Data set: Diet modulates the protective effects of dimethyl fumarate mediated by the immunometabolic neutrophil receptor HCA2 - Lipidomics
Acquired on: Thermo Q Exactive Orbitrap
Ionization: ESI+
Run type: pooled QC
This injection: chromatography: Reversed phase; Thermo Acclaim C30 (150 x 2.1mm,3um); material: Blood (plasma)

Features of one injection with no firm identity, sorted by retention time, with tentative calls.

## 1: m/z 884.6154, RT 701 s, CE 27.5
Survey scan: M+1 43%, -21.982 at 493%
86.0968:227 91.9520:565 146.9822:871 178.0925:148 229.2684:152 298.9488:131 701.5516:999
Likely the lipid PC 42:6 (C50H88NO8P, [M+Na]+). Another ion of the same compound would help confirm this.
Annotated peaks: m/z 146.9822 C2H5NaO4P+; m/z 86.0968 C5H12N+

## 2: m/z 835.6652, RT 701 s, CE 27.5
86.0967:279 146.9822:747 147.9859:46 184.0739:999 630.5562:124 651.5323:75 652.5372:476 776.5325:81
Likely the lipid SM 44:5;O2 (C49H91N2O6P, [M+H]+). The spectrum may be mixed.

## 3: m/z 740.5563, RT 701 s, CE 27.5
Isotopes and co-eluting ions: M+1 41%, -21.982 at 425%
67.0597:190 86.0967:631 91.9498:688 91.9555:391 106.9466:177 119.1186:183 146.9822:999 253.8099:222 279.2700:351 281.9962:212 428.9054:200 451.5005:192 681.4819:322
The ion is C40H80NNaO7P+. This scan alone may not settle the call.

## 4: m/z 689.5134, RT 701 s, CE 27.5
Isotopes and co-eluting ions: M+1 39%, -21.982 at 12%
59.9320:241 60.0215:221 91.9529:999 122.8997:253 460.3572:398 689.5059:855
Reads as inorganic or metal-containing ion.

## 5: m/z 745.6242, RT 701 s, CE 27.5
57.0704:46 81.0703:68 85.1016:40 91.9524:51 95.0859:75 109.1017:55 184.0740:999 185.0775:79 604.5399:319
C42H86N2O6P+; most likely C42H85N2O6P as [M+H]+. No structure assigned. The spectrum may be mixed.
Annotated peaks: m/z 184.0740 C5H15NO4P+; m/z 109.1017 C8H13+; m/z 95.0859 C7H11+; m/z 85.1016 C6H13+; m/z 81.0703 C6H9+; m/z 57.0704 C4H9+

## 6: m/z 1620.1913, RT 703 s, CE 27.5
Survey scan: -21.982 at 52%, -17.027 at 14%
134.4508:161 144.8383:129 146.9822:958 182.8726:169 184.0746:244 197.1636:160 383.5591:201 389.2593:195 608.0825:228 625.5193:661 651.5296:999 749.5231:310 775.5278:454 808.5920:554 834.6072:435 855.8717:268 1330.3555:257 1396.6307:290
Ion formula probably C92H169N2O16P2+. Another ion of the same compound would help confirm this. Much of the strong signal is not assigned to this ion.

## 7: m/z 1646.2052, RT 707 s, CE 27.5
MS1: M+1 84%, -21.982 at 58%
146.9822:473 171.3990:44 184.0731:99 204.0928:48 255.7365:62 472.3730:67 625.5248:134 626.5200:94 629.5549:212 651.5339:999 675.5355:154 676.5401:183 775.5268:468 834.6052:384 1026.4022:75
Ion formula probably C92H172N2NaO16P2+. Another ion of the same compound would help confirm this. Much of the strong signal is not assigned to this ion.

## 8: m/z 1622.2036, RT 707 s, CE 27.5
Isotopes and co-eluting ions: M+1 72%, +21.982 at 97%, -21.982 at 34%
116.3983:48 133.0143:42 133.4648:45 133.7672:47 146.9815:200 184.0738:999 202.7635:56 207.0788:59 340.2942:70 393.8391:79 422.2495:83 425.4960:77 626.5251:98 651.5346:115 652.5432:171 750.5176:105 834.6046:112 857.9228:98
Ion formula probably C90H172N2NaO16P2+.

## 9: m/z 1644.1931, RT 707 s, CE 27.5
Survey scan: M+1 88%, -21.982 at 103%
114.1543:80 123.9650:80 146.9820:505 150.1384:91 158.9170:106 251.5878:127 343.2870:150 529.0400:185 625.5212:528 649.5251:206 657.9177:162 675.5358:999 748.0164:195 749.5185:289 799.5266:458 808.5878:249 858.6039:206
Ion formula probably C94H169N2O16P2+. Another ion of the same compound would help confirm this. Much of the strong signal is not assigned to this ion.

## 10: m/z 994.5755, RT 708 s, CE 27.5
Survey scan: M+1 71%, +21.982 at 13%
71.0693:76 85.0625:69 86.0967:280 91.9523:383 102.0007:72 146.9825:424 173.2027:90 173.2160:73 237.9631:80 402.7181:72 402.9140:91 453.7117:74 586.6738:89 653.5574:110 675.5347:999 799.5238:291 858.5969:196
No formula scored well. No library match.

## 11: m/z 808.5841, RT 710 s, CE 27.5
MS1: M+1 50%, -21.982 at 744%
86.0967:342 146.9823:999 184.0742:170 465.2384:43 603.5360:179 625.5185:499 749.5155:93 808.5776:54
Ion formula probably C44H84NNaO8P+.
Annotated peaks: m/z 808.5776 precursor; m/z 749.5155 C41H75NaO8P+ (C3H9N lost); m/z 465.2384 C23H39NaO6P+; m/z 146.9823 C2H5NaO4P+; m/z 86.0967 C5H12N+

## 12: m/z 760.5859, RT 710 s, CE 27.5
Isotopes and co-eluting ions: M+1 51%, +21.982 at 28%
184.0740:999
C42H83NO8P+; most likely C42H82NO8P as [M+H]+. No structure assigned.
Annotated peaks: m/z 184.0740 C5H15NO4P+

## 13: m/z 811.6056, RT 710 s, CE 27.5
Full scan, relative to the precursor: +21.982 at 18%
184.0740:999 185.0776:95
Likely the lipid PC 38:4 (C46H84NO8P, [M+H]+). The selected precursor is its M+1 isotope peak.

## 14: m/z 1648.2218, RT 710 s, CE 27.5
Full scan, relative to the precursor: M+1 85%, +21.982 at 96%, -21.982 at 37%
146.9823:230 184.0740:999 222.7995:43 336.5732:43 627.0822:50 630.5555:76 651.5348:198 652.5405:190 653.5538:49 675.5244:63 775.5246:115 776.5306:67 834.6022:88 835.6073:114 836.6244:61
Ion formula probably C94H173N2O16P2+.
Annotated peaks: m/z 184.0740 C5H15NO4P+

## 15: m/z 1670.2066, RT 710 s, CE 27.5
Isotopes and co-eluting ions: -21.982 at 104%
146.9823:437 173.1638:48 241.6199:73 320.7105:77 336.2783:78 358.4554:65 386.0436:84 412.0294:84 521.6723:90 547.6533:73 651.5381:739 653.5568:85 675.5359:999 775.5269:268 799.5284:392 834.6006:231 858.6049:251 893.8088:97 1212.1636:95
Ion formula probably C94H172N2NaO16P2+. Another ion of the same compound would help confirm this. Much of the strong signal is not assigned to this ion.

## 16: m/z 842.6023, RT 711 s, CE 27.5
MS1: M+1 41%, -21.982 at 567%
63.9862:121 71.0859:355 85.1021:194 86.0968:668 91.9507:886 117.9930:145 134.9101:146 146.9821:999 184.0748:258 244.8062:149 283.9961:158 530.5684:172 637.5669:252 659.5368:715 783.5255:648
C48H86NNaO7P+; most likely C48H86NO7P as [M+Na]+. No structure assigned.
Annotated peaks: m/z 146.9821 C2H5NaO4P+; m/z 86.0968 C5H12N+; m/z 85.1021 C6H13+; m/z 71.0859 C5H11+

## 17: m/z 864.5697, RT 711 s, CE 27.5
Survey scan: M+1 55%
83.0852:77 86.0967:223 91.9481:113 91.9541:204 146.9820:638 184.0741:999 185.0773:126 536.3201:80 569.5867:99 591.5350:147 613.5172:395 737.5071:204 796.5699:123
No formula scored well. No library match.

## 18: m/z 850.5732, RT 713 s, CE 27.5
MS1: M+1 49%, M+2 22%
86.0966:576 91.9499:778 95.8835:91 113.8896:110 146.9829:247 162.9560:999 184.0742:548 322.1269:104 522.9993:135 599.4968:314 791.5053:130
Likely the lipid PC 38:3 (C46H86NO8P, [M+K]+). Another ion of the same compound would help confirm this.
Annotated peaks: m/z 791.5053 C43H77KO8P+ (C3H9N lost); m/z 162.9560 C2H5KO4P+; m/z 86.0966 C5H12N+

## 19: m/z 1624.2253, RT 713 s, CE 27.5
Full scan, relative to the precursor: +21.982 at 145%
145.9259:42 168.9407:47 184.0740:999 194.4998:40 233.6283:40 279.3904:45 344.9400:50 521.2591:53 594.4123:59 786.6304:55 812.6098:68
Likely the lipid PC 38:3 (C46H86NO8P, [2M+H]+). Another ion of the same compound would help confirm this.
Annotated peaks: m/z 184.0740 C5H15NO4P+

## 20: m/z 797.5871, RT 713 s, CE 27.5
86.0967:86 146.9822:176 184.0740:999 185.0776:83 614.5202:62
Ion formula probably C45H83NO8P+. The spectrum may be mixed.

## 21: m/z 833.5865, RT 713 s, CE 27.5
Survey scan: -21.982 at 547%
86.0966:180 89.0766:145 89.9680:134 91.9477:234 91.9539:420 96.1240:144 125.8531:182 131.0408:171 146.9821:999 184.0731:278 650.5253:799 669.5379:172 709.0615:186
Likely the lipid PC 38:4 (C46H84NO8P, [M+Na]+). The selected precursor is its M+1 isotope peak.

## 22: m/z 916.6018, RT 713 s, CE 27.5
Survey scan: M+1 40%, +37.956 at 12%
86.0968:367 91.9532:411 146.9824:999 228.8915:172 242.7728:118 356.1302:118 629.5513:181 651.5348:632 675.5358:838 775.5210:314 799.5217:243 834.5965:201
Ion formula probably C50H88NNaO10P+. Another ion of the same compound would help confirm this.
Annotated peaks: m/z 834.5965 C46H86NNaO8P+ (C4H2O2 lost); m/z 146.9824 C2H5NaO4P+; m/z 86.0968 C5H12N+
